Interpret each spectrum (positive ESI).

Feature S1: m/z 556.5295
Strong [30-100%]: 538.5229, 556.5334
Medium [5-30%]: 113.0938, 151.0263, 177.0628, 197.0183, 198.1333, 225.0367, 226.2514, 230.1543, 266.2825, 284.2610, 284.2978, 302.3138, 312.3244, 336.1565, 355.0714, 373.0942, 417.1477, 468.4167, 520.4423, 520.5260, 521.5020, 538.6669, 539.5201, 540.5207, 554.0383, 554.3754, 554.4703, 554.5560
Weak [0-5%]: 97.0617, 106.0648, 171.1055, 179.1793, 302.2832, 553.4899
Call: Tentatively the lipid Cer 34:0;O3 (C34H69NO4, [M+H]+). It comes off at 13.2 min.

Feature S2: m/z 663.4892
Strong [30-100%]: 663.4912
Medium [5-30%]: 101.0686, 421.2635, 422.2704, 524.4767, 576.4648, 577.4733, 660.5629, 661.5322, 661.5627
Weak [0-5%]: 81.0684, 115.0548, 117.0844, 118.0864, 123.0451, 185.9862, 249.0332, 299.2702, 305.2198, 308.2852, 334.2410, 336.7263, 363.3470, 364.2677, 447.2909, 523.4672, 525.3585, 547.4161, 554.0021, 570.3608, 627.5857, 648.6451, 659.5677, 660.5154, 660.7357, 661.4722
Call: Composition C36H68N2NaO7+; not identified further. This ion alone may not settle the call. It comes off at 12.9 min.

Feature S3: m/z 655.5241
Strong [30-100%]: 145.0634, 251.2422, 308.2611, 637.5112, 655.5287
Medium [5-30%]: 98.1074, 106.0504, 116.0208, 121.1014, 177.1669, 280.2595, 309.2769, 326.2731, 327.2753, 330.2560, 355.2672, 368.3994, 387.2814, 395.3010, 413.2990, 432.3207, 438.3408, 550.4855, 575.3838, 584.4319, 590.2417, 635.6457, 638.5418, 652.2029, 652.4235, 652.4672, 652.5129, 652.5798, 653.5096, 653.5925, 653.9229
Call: Ion formula probably C37H71N2O7+. It comes off at 13.1 min.
Peak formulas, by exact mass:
106.0504 = C3H8NO3+
121.1014 = C9H13+
145.0634 = C5H9N2O3+
308.2611 = C19H34NO2+
326.2731 = C19H36NO3+
355.2672 = C24H35O2+
395.3010 = C20H43O7+
413.2990 = C22H41N2O5+
438.3408 = C22H48NO7+
550.4855 = C34H64NO4+
655.5287 = C37H71N2O7+ (precursor)
Chance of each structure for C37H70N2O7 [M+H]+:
CC(C)CCCCCCCCCCCC(=O)OC(CCCCCCCCCCCC(C)C)CC(=O)NCC(=O)NC(CO)C(=O)O: 38%
NAGlySer 15:0/17:0, CCCCCCCCCCCCCCC(=O)OC(CCCCCCCC)CCCCCCCC(=O)NCC(=O)NC(CO)C(=O)O: 8%
CCCCCCCCCCCCCCCC(=O)OC(CCCCCCCCCCCCCC)C(=O)NCC(=O)NC(CO)C(=O)O: 3%
CCCC(C)CCCCCCCCCC(CC(=O)NCC(=O)NC(CO)C(=O)O)OC(=O)CCCCCCCCCCCC(C)C: 3%
not listed: 48%

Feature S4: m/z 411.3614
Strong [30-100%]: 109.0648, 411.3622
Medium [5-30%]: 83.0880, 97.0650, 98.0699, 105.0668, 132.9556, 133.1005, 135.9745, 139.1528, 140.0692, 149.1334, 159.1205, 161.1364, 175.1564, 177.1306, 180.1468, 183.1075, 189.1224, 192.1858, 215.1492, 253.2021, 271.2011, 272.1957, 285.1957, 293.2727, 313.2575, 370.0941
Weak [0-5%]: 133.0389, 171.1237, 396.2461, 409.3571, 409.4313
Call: Ion formula probably C29H47O+. This scan alone may not settle the call. It comes off at 13.1 min.

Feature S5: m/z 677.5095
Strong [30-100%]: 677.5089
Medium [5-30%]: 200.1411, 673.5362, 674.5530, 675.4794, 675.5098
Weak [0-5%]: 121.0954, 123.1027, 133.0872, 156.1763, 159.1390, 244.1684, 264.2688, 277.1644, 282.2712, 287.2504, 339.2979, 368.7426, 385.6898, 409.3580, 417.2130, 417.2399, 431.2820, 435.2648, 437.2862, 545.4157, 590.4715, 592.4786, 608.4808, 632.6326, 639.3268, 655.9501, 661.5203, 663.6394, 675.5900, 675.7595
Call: Composition C37H70N2NaO7+; not identified further. This ion alone may not settle the call. It comes off at 13.2 min.

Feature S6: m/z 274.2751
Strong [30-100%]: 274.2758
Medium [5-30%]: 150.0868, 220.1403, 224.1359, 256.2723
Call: Ion formula probably C16H36NO2+. It comes off at 13.1 min.

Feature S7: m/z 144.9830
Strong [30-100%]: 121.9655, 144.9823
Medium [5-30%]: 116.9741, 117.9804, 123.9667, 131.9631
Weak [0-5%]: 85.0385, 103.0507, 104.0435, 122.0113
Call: Composition C5H2N2NaS+; not identified further. This scan alone may not settle the call. Much of the strong signal is not assigned to this ion. It comes off at 13.3 min.

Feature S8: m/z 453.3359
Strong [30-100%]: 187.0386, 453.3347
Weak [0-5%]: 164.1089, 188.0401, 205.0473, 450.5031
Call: Ion formula probably C30H45O3+. This scan alone may not settle the call. It comes off at 12.9 min.
Peak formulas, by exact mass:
187.0386 = C11H7O3+
453.3347 = C30H45O3+ (precursor)

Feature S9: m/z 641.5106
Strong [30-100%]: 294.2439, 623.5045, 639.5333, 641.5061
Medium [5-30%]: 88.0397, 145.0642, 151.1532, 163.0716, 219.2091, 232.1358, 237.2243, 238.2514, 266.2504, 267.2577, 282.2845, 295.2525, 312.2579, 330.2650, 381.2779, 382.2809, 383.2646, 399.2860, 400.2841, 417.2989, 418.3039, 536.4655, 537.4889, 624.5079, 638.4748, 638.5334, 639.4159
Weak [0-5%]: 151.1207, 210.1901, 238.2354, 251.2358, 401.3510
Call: Ion formula probably C36H69N2O7+. It comes off at 12.9 min.
Peak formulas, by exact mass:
88.0397 = C3H6NO2+
145.0642 = C10H9O+
163.0716 = C5H11N2O4+
219.2091 = C11H27N2O2+
232.1358 = C14H18NO2+
237.2243 = C16H29O+
251.2358 = C17H31O+
266.2504 = C17H32NO+
294.2439 = C18H32NO2+
330.2650 = C18H36NO4+
381.2779 = C21H37N2O4+
399.2860 = C21H39N2O5+
417.2989 = C21H41N2O6+
536.4655 = C33H62NO4+
537.4889 = C34H65O4+
623.5045 = C36H67N2O6+
641.5061 = C36H69N2O7+ (precursor)
Chance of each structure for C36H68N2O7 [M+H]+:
CC(C)CCCCCCCCCCCC(=O)OC(CCCCCCCCCCC(C)C)CC(=O)NCC(=O)NC(CO)C(=O)O: 10%
Topostin D (D640), CCCCCCCCCCCCCC(CC(=O)NCC(=O)NC(CO)C(=O)O)OC(=O)CCCCCCCCCCCC(C)C: 4%
not listed: 86%

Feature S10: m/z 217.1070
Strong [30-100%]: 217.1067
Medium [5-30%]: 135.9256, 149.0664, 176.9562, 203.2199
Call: Reads as inorganic or metal-containing ion. This scan alone may not settle the call. It comes off at 13.3 min.

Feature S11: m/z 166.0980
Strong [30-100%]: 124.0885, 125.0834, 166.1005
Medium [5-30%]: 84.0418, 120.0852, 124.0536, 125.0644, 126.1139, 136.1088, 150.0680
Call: Ion C8H12N3O+, likely [M+H]+ of C8H11N3O; structure open. This scan alone may not settle the call. It comes off at 12.9 min.
Peak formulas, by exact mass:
124.0885 = C6H10N3+
150.0680 = C7H8N3O+

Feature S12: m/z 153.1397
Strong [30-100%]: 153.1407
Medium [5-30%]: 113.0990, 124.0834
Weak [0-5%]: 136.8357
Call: Composition C9H17N2+; not identified further. This scan alone may not settle the call. It comes off at 12.9 min.

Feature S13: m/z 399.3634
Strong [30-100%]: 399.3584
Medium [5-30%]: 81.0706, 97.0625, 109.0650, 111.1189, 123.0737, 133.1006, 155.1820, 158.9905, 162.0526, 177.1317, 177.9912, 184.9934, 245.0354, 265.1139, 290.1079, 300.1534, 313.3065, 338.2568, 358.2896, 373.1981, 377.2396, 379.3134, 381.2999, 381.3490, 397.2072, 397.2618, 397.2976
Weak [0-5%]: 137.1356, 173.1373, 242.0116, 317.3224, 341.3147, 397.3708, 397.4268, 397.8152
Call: Fragments with one fitting formula: 155.1820 C11H23+, 111.1189 C8H15+. No confident formula. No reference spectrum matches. It comes off at 13.3 min.

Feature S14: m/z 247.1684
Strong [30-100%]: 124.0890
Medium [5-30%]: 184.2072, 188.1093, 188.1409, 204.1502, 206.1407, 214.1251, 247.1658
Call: Ion formula probably C12H19N6+. This scan alone may not settle the call. It comes off at 13.0 min.
Peak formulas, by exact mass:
124.0890 = C6H10N3+
206.1407 = C10H16N5+
247.1658 = C12H19N6+ (precursor)

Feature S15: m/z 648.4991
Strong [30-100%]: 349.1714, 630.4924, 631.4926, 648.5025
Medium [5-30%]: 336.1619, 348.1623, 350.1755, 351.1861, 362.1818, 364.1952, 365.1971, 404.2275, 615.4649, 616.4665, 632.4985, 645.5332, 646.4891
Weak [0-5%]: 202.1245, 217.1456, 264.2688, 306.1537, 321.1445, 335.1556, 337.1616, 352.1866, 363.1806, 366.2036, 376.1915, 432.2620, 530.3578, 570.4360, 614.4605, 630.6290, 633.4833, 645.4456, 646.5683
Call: Ion formula probably C42H66NO4+. It comes off at 13.1 min.
Peak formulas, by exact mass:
202.1245 = C13H16NO+
217.1456 = C11H21O4+
264.2688 = C18H34N+
336.1619 = C21H22NO3+
348.1623 = C22H22NO3+
364.1952 = C23H26NO3+
630.4924 = C42H64NO3+
648.5025 = C42H66NO4+ (precursor)

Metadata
Source: Mus musculus
Acquired on: maXis
Preparation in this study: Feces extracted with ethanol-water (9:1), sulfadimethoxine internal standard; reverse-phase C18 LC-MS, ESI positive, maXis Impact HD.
Time: 11 months
Antibiotics: none
Strain: C57Bl/6
Treatment: normal chow diet
Material: feces
Method: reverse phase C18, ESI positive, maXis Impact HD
Genotype: Cd8a knockout
Extract: ethanol-water (9:1)
Health: CD8KO
Project: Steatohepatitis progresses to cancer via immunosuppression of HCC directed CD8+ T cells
